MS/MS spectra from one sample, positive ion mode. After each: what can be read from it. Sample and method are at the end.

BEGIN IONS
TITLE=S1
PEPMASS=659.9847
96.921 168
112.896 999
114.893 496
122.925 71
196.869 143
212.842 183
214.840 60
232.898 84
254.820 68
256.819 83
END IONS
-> Likely inorganic or metal-containing ion. Confidence 0.65. RT = 34 s

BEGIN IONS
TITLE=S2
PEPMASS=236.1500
75.043 13
85.028 8 C4H5O2+ (C6H17NO3 lost)
87.043 22 C4H7O2+ (C6H15NO3 lost)
100.111 90 C6H14N+ (C4H8O5 lost)
103.039 8 C4H7O3+ (C6H15NO2 lost)
129.054 10 C6H9O3+ (C4H13NO2 lost)
144.102 196 C7H14NO2+ (C3H8O3 lost)
145.106 13
236.150 999 C10H22NO5+ (precursor)
END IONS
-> Ion formula probably C10H22NO5+. Confidence 0.53. RT = 35 s.
Chance of each structure for C10H22NO5 [M]+: C[N+](C)(C)CC(O)CC(=O)OCC(O)CO (in silico), p=0.10; not listed, p=0.90

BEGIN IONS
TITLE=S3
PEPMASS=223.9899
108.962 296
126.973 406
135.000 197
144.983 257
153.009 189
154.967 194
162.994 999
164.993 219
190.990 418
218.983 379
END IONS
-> Likely inorganic or metal-containing ion. Confidence 0.80. RT = 43 s

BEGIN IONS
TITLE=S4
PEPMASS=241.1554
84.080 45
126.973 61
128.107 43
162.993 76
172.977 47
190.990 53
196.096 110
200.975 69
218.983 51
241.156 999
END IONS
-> Ion formula probably C12H21N2O3+. RT = 54 s

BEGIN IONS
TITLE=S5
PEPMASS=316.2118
84.081 59 C5H10N+
99.044 48 C5H7O2+
115.039 51 C5H7O3+
159.065 441 C7H11O4+ (C9H19NO lost)
160.071 48
176.091 122 C7H14NO4+ (C9H16O lost)
216.124 999 C10H18NO4+ (C6H12O lost)
217.128 87
316.213 267 C16H30NO5+ (precursor)
END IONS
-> Tentatively COC(=O)CCC(=O)OCCN1C(C)(C)CC(O)CC1(C)C (C16H29NO5, [M+H]+). Confidence 0.64. RT = 202 s.
Chance of each structure for C16H29NO5 [M+H]+: COC(=O)CCC(=O)OCCN1C(C)(C)CC(O)CC1(C)C, p=0.64; C=C(CC(=O)OC)OOCCN1C(C)(C)CC(O)CC1(C)C, p=0.06; COC(=O)CCC(=O)OCCN1C(C)(C)CCC(O)C1(C)C, p=0.03; not listed, p=0.27

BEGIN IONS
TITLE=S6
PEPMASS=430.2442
81.069 60
99.043 68
102.091 83 C5H12NO+
115.039 86 C5H7O3+ (piece *C(=O)CCC(=O)OC)
123.117 205 C9H15+
159.065 399 C7H11O4+ (piece *CCOC(=O)CCC(=O)OC)
216.124 999 C10H18NO4+
217.127 155
242.139 61 C12H20NO4+ (C9H16O4 lost)
430.245 73 C21H36NO8+ (precursor)
END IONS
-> [M+H]+ of C21H35NO8, probably COC(=O)CCC(=O)OCCN1C(C)(C)CC(OC(=O)CCC(=O)OC)CC1(C)C. Class: Carboxylic acids and derivatives. Confidence 0.78. RT = 252 s.
Chance of each structure for C21H35NO8 [M+H]+: COC(=O)CCC(=O)OCCN1C(C)(C)CC(OC(=O)CCC(=O)OC)CC1(C)C, p=0.78; not listed, p=0.22

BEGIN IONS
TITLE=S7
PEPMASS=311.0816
92.049 156 C6H6N+ (piece *c1ccc(N)cc1)
108.044 397 C6H6NO+
154.061 105 C6H8N3O2+ (piece *Nc1cc(OC)nc(OC)n1)
156.011 346 C6H6NO2S+ (piece *S(=O)(=O)c1ccc(N)cc1)
156.077 999 C6H10N3O2+ (piece *Nc1cc(OC)nc(OC)n1)
157.080 65
173.059 86
218.023 88 C6H8N3O4S+ (piece *S(=O)(=O)Nc1cc(OC)nc(OC)n1)
245.103 100 C12H13N4O2+ (H2O2S lost)
311.081 156 C12H15N4O4S+ (precursor)
END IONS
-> [M+H]+ of C12H14N4O4S, probably Sulfadimethoxine, COc1cc(NS(=O)(=O)c2ccc(N)cc2)nc(OC)n1. Confidence 0.79. RT = 285 s.
Chance of each structure for C12H14N4O4S [M+H]+: Sulfadimethoxine, COc1cc(NS(=O)(=O)c2ccc(N)cc2)nc(OC)n1, p=0.79; sulphamoprine, COc1cc(OC)nc(NS(=O)(=O)c2ccc(N)cc2)n1, p=0.09; Sulfadoxine, COc1ncnc(NS(=O)(=O)c2ccc(N)cc2)c1OC, p=0.05; not listed, p=0.07

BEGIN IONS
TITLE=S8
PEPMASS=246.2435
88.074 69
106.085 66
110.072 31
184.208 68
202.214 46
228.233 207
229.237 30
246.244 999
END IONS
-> The ion is C14H32NO2+. A better scan would help confirm this. RT = 293 s

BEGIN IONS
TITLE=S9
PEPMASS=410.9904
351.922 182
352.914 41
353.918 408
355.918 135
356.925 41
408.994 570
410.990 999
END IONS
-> Likely inorganic or metal-containing ion. Confidence 0.80. RT = 320 s

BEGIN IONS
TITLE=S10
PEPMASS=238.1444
109.064 89 C7H9O+ (C6H11NO2 lost)
119.086 63 C9H11+ (C4H9NO3 lost)
136.112 264 C9H14N+ (C4H6O3 lost)
137.096 43 C9H13O+ (C4H7NO2 lost)
148.076 174 C9H10NO+ (C4H10O2 lost)
150.129 50
178.123 999 C11H16NO+ (C2H4O2 lost)
179.126 88
238.146 81 C13H20NO3+ (precursor)
END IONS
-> Likely formula C13H19NO3 ([M+H]+, ion C13H20NO3+). Confidence 0.86. RT = 329 s

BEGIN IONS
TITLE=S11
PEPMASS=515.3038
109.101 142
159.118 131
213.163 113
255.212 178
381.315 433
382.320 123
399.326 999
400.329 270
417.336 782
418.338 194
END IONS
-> Likely formula C27H46O7S ([M+H]+, ion C27H47O7S+). RT = 342 s

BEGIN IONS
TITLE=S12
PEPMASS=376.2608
208.145 47 C11H18N3O+ (C10H16O2 lost)
209.129 179 C11H17N2O2+ (C10H17NO lost)
218.130 73 C12H16N3O+ (C9H18O2 lost)
275.176 98 C16H23N2O2+ (piece *c1cc(NC(=O)C(C)(C)C)cc(NC(=O)C(C)(C)C)c1)
292.203 247 C16H26N3O2+ (piece *Nc1cc(NC(=O)C(C)(C)C)cc(NC(=O)C(C)(C)C)c1)
293.189 158
302.187 340 C17H24N3O2+ (C4H10O lost)
303.189 52
358.249 27 C21H32N3O2+ (H2O lost)
376.260 999 C21H34N3O3+ (precursor)
END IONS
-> [M+H]+ of C21H33N3O3, probably CC(C)(C)C(=O)Nc1cc(NC(=O)C(C)(C)C)cc(NC(=O)C(C)(C)C)c1. Class: Benzene and substituted derivatives. Confidence 0.71. RT = 357 s.
Chance of each structure for C21H33N3O3 [M+H]+: CC(C)(C)C(=O)Nc1cc(NC(=O)C(C)(C)C)cc(NC(=O)C(C)(C)C)c1, p=0.71; not listed, p=0.29

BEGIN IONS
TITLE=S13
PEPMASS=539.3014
184.073 58
423.324 82
441.335 703 C27H46NaO3+ (H2O4S lost)
442.338 211
459.345 999 C27H48NaO4+ (SO3 lost)
460.348 267
END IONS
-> Likely formula C27H48O7S ([M+Na]+, ion C27H48NaO7S+). Class: Steroids and steroid derivatives. Confidence 0.87. RT = 361 s

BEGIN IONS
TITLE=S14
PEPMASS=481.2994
135.117 203 C10H15+
147.117 167 C11H15+
149.133 153 C11H17+
161.133 151 C12H17+
201.164 213 C15H21+
203.180 191 C15H23+
215.181 377 C16H23+
291.234 142 C19H31O2+ (C8H14O3S lost)
401.342 999 C27H45O2+ (SO3 lost)
402.345 315
END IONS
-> Likely formula C27H48O7S ([M+H-2H2O]+, ion C27H45O5S+). Class: Steroids and steroid derivatives. Confidence 0.82. RT = 362 s

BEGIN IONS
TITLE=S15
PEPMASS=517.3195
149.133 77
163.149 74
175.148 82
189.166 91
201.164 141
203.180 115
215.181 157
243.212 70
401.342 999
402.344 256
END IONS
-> Likely formula C27H48O7S ([M+H]+, ion C27H49O7S+). RT = 364 s

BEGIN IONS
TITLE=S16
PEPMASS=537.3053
119.085 437 C9H11+
133.100 999 C10H13+
161.132 646 C12H17+
185.133 378 C14H17+
200.951 343
203.178 762 C15H23+
269.226 397 C20H29+
287.239 471 C20H31O+
535.286 331
537.300 359 C29H45O9+ (precursor)
END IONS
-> Ion formula probably C29H45O9+. Confidence 0.74. RT = 397 s

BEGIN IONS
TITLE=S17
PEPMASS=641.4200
119.086 292 C9H11+
149.096 313 C10H13O+
157.102 368 C12H13+
165.091 542 C10H13O2+
171.118 312
203.144 416 C14H19O+
221.154 744 C14H21O2+
549.358 999 C35H49O5+ (C7H8 lost)
550.359 360
641.418 776 C42H57O5+ (precursor)
END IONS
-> Likely formula C42H56O5 ([M+H]+, ion C42H57O5+). A better scan would help confirm this. Confidence 0.72. RT = 398 s.
Chance of each structure for C42H58O6 [M+H-H2O]+: Fucoxanthin, CC(=O)OC1CC(C)(C)C(=C=CC(C)=CC=CC(C)=CC=CC=C(C)C=CC=C(C)C(=O)CC23OC2(C)CC(O)CC3(C)C)C(C)(O)C1, p=0.18; not listed, p=0.82

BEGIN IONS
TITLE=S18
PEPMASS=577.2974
181.010 12 C6H6NaO5+
291.073 12
351.248 11
401.267 151 C23H38NaO4+ (C6H8O6 lost)
402.272 57
443.276 35 C25H40NaO5+ (C4H6O5 lost)
559.292 14
574.284 18
575.283 12
577.298 999 C29H46NaO10+ (precursor)
END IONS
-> Likely formula C29H46O10 ([M+Na]+, ion C29H46NaO10+). Confidence 0.77. RT = 398 s

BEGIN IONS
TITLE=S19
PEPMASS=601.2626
198.965 13
200.951 7 C2HO11+
228.978 11
270.987 83
271.990 9
288.998 62
339.290 11
345.024 61
346.022 7
601.263 999 C30H42NaO11+ (precursor)
END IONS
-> Ion formula probably C30H42NaO11+. A better scan would help confirm this. Confidence 0.67. RT = 423 s

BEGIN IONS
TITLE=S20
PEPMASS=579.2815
115.037 47 C3H8NaO3+
149.022 56
230.995 118
249.004 155
341.051 130 C9H18NaO10S+
353.267 999
354.270 229
579.278 123 C25H48NaO11S+ (precursor)
END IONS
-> Likely the lipid SQMG 16:0 (C25H48O11S, [M+Na]+). Confidence 0.75. RT = 423 s

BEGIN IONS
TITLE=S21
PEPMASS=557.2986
95.085 125 C7H11+
109.101 150 C8H13+
123.116 126 C9H15+
239.238 595 C16H31O+
240.241 90
257.247 146 C16H33O2+
279.154 97
301.140 110
313.274 999 C19H37O3+
314.278 304
END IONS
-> Tentatively the lipid SQMG 16:0 (C25H48O11S, [M+H]+). Confidence 0.65. RT = 424 s

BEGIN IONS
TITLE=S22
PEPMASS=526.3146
88.039 82 C3H6NO2+
98.984 82 H4O4P+
155.011 183 C3H8O5P+
173.022 96 C3H10O6P+
184.074 219 C5H15NO4P+
267.266 51
341.306 999 C21H41O3+ (C3H8NO6P lost)
342.309 198
354.302 161
421.271 67 C21H42O6P+ (C3H7NO3 lost)
END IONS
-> Tentatively the lipid LPS 18:0 (C24H48NO9P, [M+H]+). Confidence 0.57. RT = 439 s

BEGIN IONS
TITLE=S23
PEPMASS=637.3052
147.118 80 C11H15+
337.024 269
393.086 328 C15H23O8P2+
394.097 61
525.179 544 C25H35O8P2+ (C8H16 lost)
526.177 68
581.244 999 C29H43O8P2+ (C4H8 lost)
582.247 389
583.249 93
637.304 268 C33H51O8P2+ (precursor)
END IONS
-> Ion formula probably C33H51O8P2+. Confidence 0.58. RT = 500 s.
Chance of each structure for C33H50O8P2 [M+H]+: CC(C)(C)c1ccc(OP2(=O)OCC3(CO2)COP(=O)(Oc2ccc(C(C)(C)C)cc2C(C)(C)C)OC3)c(C(C)(C)C)c1, p=0.47; not listed, p=0.53

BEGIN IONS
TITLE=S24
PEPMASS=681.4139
468.302 29
527.316 159
528.317 47
589.358 28
603.380 90
604.393 52 C42H52O3+•
621.393 106 C40H54NaO4+ (C2H4O2 lost)
622.396 40
663.413 33
681.412 999 C42H58NaO6+ (precursor)
END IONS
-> Tentatively Fucoxanthin, CC(=O)OC1CC(C)(C)C(=C=CC(C)=CC=CC(C)=CC=CC=C(C)C=CC=C(C)C(=O)CC23OC2(C)CC(O)CC3(C)C)C(C)(O)C1 (C42H58O6, [M+Na]+). Class: Prenol lipids. A better scan would help confirm this. Confidence 0.62. RT = 504 s.
Chance of each structure for C42H58O6 [M+Na]+: Fucoxanthin, CC(=O)OC1CC(C)(C)C(=C=CC(C)=CC=CC(C)=CC=CC=C(C)C=CC=C(C)C(=O)CC23OC2(C)CC(O)CC3(C)C)C(C)(O)C1, p=0.62; CC(=O)OC1CC(O)C(=C=C(C)C(C)=CC=CC(C)=CC=CC=C(C)C=CC=C(C)C(=O)CC23OC2(C)CC(O)CC3(C)C)C(C)(C)C1, p=0.05; CC(=O)OC1CC(C)(C)C2(C=CC(C)=CC=CC(C)=CC=CC=C(C)C=CC=C(C)C(=O)CC34OC3(C)CC(O)CC4(C)C)OC2(C)C1, p=0.04; CC(=O)OC1CC(C)(C)C(=CCC(C)=CC=CC(C)=CC=CC=C(C)C=CC=C(C)C(=O)CC23OC2(C)CC(O)CC32CC2)C(C)(O)C1, p=0.03; not listed, p=0.26

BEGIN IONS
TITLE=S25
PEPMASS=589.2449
483.219 86
484.223 75 C29H30N3O4+ (C6H3NO lost)
485.234 103
511.216 82 C33H27N4O2+ (C2H6O3 lost)
513.228 128 C33H29N4O2+ (C2H4O3 lost)
529.222 99 C33H29N4O3+ (C2H4O2 lost)
543.241 65 C34H31N4O3+ (CH2O2 lost)
545.255 126 C34H33N4O3+ (CO2 lost)
587.229 617
589.244 999 C35H33N4O5+ (precursor)
END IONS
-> Ion formula probably C35H33N4O5+. Confidence 0.58. RT = 520 s.
Chance of each structure for C35H32N4O5 [M+H]+: C=Cc1c(C)c2cc3nc(c4c5[nH]c(cc6nc(cc1[nH]2)C(C)=C6CC)c(C)c5C(=O)C4C(=O)OC)C(C=CC(=O)O)=C3C, p=0.47; not listed, p=0.53

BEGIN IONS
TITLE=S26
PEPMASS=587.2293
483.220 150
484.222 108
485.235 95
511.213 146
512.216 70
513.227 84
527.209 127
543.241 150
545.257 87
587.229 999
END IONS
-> Precursor loses CO2 to 543.241, C2H4O2 to 527.209, C2H2O3 to 513.227. No formula scored well. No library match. RT = 526 s

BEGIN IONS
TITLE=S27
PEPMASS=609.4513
133.101 340 C10H13+
159.118 345 C12H15+
161.133 442 C12H17+
173.133 332 C13H17+
175.147 290 C13H19+
241.194 415 C18H25+
259.207 397 C18H27O+
333.244 814 C21H33O3+
355.073 300
609.452 999 C39H61O5+ (precursor)
END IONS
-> Ion formula probably C39H61O5+. RT = 550 s

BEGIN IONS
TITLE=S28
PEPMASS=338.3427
83.085 809 C6H11+
95.085 590 C7H11+
97.064 471 C6H9O+
97.101 999 C7H13+
107.085 518 C8H11+
114.091 519 C6H12NO+
121.101 692 C9H13+
135.117 811 C10H15+
149.132 633 C11H17+ (C11H27NO lost)
338.343 657 C22H44NO+ (precursor)
END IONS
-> Likely formula C22H43NO ([M+H]+, ion C22H44NO+). Confidence 0.97. RT = 570 s

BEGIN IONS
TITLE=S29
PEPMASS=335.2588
83.085 671 C6H11+
93.069 475 C7H9+
95.085 596 C7H11+
97.100 999 C7H13+
100.075 500
107.085 488 C8H11+
111.080 568 C7H11O+
121.101 623 C9H13+
135.117 795 C10H15+
149.133 480 C11H17+ (C10H18O3 lost)
END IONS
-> Ion formula probably C21H35O3+. Possibly formed in the source. Confidence 0.53. RT = 576 s

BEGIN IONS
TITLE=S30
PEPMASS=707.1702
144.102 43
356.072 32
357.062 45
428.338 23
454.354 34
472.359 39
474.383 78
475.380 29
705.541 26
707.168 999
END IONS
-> Likely siloxane background ion. A better scan would help confirm this. Confidence 0.93. RT = 584 s

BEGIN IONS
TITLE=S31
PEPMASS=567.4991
121.103 88
135.115 105
237.222 115 C16H29O+
284.816 106
311.259 999 C19H35O3+
312.263 220
313.274 830 C19H37O3+
314.279 127
549.490 209 C35H65O4+ (H2O lost)
550.492 123
END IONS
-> Ion formula probably C35H67O5+. RT = 599 s

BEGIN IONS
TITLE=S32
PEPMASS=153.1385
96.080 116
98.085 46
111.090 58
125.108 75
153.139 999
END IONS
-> The ion is C9H17N2+. A better scan would help confirm this. RT = 616 s

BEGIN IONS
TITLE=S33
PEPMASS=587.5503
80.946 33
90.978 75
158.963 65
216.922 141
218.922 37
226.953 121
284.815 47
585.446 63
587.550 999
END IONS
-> Likely inorganic or metal-containing ion. Confidence 0.80. RT = 649 s

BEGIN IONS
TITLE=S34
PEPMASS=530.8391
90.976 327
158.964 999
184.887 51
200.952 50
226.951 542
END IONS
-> Probably not a sample metabolite as such: salt cluster ion, C5H9O12Cl2Na7K+. Confidence 0.85. RT = 652 s

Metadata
Organism: Kyphosus hawaiiensis
Instrument: maXis
Preparation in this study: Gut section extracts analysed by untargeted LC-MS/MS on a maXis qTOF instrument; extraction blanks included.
Material: stomach
Setting: farmed
Treatment: Sargassum diet
Title: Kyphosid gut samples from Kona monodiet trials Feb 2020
